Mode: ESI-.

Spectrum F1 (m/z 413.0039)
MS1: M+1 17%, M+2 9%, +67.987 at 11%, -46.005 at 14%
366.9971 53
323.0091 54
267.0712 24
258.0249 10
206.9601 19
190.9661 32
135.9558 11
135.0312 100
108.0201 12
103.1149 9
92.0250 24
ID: Unknown. RT = 376 s Collision energy 57.

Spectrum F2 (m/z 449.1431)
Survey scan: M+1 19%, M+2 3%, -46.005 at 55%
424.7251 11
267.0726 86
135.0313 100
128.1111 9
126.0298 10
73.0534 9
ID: Not annotated. RT = 372 s Collision energy 57.

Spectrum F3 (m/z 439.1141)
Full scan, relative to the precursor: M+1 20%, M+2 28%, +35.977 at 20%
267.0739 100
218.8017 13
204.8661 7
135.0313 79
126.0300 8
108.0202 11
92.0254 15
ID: Candidate ion formulas, none certain: C14H23N4O10S- 0.43. RT = 373 s Collision energy 57.

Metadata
Organism: Homo sapiens
Mass spectrometer: Thermo Q Exactive HF hybrid Orbitrap
Sample metadata: time: 4 days; treatment: mock infection (DMEM only); strain: A549; material: A549 cells; genotype: Human
Dataset: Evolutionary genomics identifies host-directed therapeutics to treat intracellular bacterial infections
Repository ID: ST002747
